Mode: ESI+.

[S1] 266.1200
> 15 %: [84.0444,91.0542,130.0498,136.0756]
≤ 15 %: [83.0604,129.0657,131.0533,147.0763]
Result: Fragments with one fitting formula: 136.0756 C8H10NO+, 91.0542 C7H7+, 84.0444 C4H6NO+. Possible markers: 136.0756 (tyrosine immonium), 91.0542 (benzyl or tropylium), 84.0444 (glutamate or glutamine fragment). It comes off at 114 s.

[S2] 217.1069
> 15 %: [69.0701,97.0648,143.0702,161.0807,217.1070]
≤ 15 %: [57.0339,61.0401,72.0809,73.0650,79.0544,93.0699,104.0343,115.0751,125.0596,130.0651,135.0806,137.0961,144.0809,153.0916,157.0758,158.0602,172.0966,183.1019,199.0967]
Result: Ion formula probably C10H17O5+. Estimated probability 0.81. It comes off at 114 s.
Assigned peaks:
- 217.1070 C10H17O5+ (precursor)
- 199.0967 C10H15O4+ (loss of H2O)
- 161.0807 C7H13O4+ (loss of C3H4O)
- 153.0916 C9H13O2+ (loss of CH2O2 + H2O)
- 143.0702 C7H11O3+ (loss of C3H6O2)
- 137.0961 C9H13O+ (loss of CH4O4)
- 135.0806 C9H11O+ (loss of CH6O4)
- 125.0596 C7H9O2+ (loss of C3H8O3)
- 115.0751 C6H11O2+
- 97.0648 C6H9O+
- 93.0699 C7H9+
- 79.0544 C6H7+
- 73.0650 C4H9O+
- 69.0701 C5H9+
- 57.0339 C3H5O+

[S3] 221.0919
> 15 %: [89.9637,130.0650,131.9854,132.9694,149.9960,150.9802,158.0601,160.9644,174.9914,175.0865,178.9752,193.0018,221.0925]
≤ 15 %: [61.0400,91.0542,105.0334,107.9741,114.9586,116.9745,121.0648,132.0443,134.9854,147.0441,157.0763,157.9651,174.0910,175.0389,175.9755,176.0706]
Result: Ion C11H13N2O3+, likely [M+H]+ of C11H12N2O3; structure open. Some main peaks are unassigned, so the spectrum may be mixed. It comes off at 115 s.

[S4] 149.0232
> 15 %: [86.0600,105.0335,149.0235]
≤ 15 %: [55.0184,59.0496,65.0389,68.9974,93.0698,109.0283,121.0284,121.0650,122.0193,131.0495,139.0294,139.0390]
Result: Ion formula probably C8H5O3+. It comes off at 115 s.

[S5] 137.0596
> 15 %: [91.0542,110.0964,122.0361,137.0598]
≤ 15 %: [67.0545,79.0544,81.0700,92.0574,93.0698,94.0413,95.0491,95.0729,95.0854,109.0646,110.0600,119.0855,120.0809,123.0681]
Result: Precursor loses CO2 to 93.0698, CH2O2 to 91.0542. Fragments with one fitting formula: 109.0646 C7H9O+, 93.0698 C7H9+, 91.0542 C7H7+, 81.0700 C6H9+, 79.0544 C6H7+, 67.0545 C5H7+. Possible markers: 91.0542 (benzyl or tropylium). It comes off at 115 s.

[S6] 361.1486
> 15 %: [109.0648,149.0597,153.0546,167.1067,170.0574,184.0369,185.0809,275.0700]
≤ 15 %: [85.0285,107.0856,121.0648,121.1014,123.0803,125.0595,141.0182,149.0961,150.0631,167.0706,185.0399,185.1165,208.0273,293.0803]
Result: Ion C16H25O9+, likely [M+H]+ of C16H24O9; structure open. This scan alone may not settle the call. Estimated probability 0.85. It comes off at 117 s.
Assigned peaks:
- 185.1165 C10H17O3+
- 185.0809 C9H13O4+
- 184.0369 C8H8O5+•
- 170.0574 C8H10O4+•
- 167.1067 C10H15O2+
- 167.0706 C9H11O3+
- 153.0546 C8H9O3+
- 149.0961 C10H13O+
- 149.0597 C9H9O2+
- 141.0182 C6H5O4+
- 125.0595 C7H9O2+
- 123.0803 C8H11O+
- 121.1014 C9H13+
- 121.0648 C8H9O+
- 109.0648 C7H9O+
- 107.0856 C8H11+
- 85.0285 C4H5O2+

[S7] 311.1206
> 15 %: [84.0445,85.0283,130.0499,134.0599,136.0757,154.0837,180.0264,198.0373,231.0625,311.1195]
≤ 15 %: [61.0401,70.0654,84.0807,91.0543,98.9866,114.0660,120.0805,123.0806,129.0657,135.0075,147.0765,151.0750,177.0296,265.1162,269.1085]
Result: Ion C12H20N2NaO6+, likely [M+Na]+ of C12H20N2O6; structure open. Estimated probability 0.74. It comes off at 117 s.
Assigned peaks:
- 311.1195 C12H20N2NaO6+ (precursor)
- 265.1162 C11H18N2NaO4+ (loss of CH2O2)
- 198.0373 C6H9NNaO5+
- 180.0264 C6H7NNaO4+
- 154.0837 C6H13NNaO2+
- 151.0750 C9H11O2+
- 147.0765 C5H11N2O3+
- 136.0757 C8H10NO+
- 134.0599 C8H8NO+
- 130.0499 C5H8NO3+
- 129.0657 C5H9N2O2+
- 123.0806 C8H11O+
- 120.0805 C8H10N+
- 91.0543 C7H7+
- 85.0283 C4H5O2+
- 84.0807 C5H10N+
- 84.0445 C4H6NO+
- 70.0654 C4H8N+

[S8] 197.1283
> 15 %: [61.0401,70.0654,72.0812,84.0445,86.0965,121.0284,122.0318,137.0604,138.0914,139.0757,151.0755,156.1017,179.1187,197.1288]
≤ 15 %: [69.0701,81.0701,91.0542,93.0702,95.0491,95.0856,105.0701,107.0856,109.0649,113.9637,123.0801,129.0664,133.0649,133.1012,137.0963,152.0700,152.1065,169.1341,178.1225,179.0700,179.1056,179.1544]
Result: Ion formula probably C10H17N2O2+. This scan alone may not settle the call. Estimated probability 0.76. It comes off at 117 s.
Assigned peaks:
- 197.1288 C10H17N2O2+ (precursor)
- 179.1187 C10H15N2O+ (loss of H2O)
- 169.1341 C9H17N2O+ (loss of CO)
- 156.1017 C8H14NO2+ (loss of C2H3N)
- 152.1065 C9H14NO+ (loss of CH3NO)
- 152.0700 C8H10NO2+ (loss of C2H7N)
- 151.0755 C9H11O2+ (loss of CH6N2)
- 139.0757 C8H11O2+ (loss of C2H6N2)
- 138.0914 C8H12NO+ (loss of C2H5NO)
- 137.0963 C9H13O+ (loss of CH4N2O)
- 137.0604 C8H9O2+ (loss of C2H8N2)
- 133.0649 C9H9O+ (loss of CH8N2O)
- 129.0664 C5H9N2O2+ (loss of C5H8)
- 123.0801 C8H11O+ (loss of C2H6N2O)
- 109.0649 C7H9O+ (loss of C3H8N2O)
- 107.0856 C8H11+ (loss of C2H6N2O2)
- 105.0701 C8H9+ (loss of C2H8N2O2)
- 95.0856 C7H11+
- 95.0491 C6H7O+
- 93.0702 C7H9+
- 91.0542 C7H7+
- 86.0965 C5H12N+
- 84.0445 C4H6NO+
- 81.0701 C6H9+
- 72.0812 C4H10N+
- 70.0654 C4H8N+
- 69.0701 C5H9+

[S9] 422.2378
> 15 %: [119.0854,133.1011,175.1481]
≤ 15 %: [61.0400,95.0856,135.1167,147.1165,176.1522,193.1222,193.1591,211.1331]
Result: Ion C19H36NO9+, likely [M+NH4]+ of C19H32O9; structure open. Estimated probability 0.81. It comes off at 117 s.
Assigned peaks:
- 211.1331 C12H19O3+
- 193.1591 C13H21O+
- 193.1222 C12H17O2+
- 175.1481 C13H19+
- 147.1165 C11H15+
- 135.1167 C10H15+
- 133.1011 C10H13+
- 119.0854 C9H11+
- 95.0856 C7H11+

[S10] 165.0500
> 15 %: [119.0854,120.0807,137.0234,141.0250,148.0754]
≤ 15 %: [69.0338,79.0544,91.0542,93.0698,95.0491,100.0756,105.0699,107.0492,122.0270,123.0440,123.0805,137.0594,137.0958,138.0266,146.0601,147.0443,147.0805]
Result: Fragments with one fitting formula: 105.0699 C8H9+, 91.0542 C7H7+. It comes off at 118 s.

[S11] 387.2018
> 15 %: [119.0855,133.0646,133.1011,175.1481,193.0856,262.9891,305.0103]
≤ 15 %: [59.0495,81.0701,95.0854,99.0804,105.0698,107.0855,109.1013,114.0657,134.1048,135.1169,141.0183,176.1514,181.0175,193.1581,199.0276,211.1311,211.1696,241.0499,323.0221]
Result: Ion C19H31O8+, likely [M+H]+ of C19H30O8; structure open. Estimated probability 0.79. It comes off at 118 s.
Assigned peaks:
- 211.1696 C13H23O2+
- 193.1581 C13H21O+
- 193.0856 C11H13O3+
- 175.1481 C13H19+
- 141.0183 C6H5O4+
- 135.1169 C10H15+
- 133.1011 C10H13+
- 133.0646 C9H9O+
- 119.0855 C9H11+
- 109.1013 C8H13+
- 107.0855 C8H11+
- 105.0698 C8H9+
- 99.0804 C6H11O+
- 95.0854 C7H11+
- 81.0701 C6H9+
- 59.0495 C3H7O+

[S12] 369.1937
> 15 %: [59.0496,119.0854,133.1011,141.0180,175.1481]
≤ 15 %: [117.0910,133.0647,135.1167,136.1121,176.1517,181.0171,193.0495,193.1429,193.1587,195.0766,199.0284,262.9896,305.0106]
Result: Fragments with one fitting formula: 133.1011 C10H13+, 119.0854 C9H11+, 117.0910 C6H13O2+, 59.0496 C3H7O+. It comes off at 118 s.

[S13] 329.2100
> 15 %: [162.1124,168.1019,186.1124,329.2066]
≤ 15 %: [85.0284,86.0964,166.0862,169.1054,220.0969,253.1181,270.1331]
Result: Fragments with one fitting formula: 85.0284 C4H5O2+. It comes off at 118 s.

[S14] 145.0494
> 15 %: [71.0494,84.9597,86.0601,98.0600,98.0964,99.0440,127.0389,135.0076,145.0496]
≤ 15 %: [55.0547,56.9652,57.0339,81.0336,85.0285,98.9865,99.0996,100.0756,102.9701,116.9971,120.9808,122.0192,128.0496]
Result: The ion is C6H9O4+. It comes off at 119 s.

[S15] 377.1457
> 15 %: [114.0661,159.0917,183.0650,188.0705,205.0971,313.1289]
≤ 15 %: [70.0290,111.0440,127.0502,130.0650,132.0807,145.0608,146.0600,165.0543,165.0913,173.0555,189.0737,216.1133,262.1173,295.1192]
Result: Likely NC(CC(=O)O)C(=O)NCC(=O)NC(Cc1c[nH]c2ccccc12)C(=O)O or a close isomer (C17H20N4O6, [M+H]+). Estimated probability 0.74. It comes off at 119 s.
Assigned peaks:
- 313.1289 C16H17N4O3+ (loss of CH2O2 + H2O)
- 295.1192 C16H15N4O2+ (loss of CH6O4)
- 262.1173 C13H16N3O3+
- 216.1133 C12H14N3O+
- 205.0971 C11H13N2O2+
- 188.0705 C11H10NO2+
- 183.0650 C9H11O4+
- 173.0555 C6H9N2O4+
- 165.0913 C10H13O2+
- 165.0543 C9H9O3+
- 159.0917 C10H11N2+
- 146.0600 C9H8NO+
- 145.0608 C5H9N2O3+
- 132.0807 C9H10N+
- 130.0650 C9H8N+
- 127.0502 C5H7N2O2+
- 114.0661 C4H8N3O+
- 111.0440 C6H7O2+
- 70.0290 C3H4NO+
Possible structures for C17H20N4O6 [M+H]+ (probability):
- NC(CC(=O)O)C(=O)NCC(=O)NC(Cc1c[nH]c2ccccc12)C(=O)O: 0.74
- none of these: 0.26

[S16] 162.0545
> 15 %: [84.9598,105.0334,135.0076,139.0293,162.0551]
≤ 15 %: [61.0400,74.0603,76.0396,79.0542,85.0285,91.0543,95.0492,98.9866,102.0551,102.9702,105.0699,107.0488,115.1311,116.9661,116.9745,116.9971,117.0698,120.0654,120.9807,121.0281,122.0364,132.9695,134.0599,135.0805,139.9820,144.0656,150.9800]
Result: Ion formula probably C9H8NO2+. It comes off at 119 s.

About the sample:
Source: Homo sapiens
MS platform: Q Exactive
Study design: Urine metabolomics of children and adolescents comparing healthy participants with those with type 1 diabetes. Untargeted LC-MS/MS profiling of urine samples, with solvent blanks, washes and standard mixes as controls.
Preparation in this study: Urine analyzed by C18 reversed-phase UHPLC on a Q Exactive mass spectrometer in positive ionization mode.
Material: urine
Clinical group: healthy
Method: C18 RP-UHPLC positive mode, Q Exactive
Project: SEED Grants - - Urine
Keywords: GNPS, Urine, SEED Grants, Metabolomics
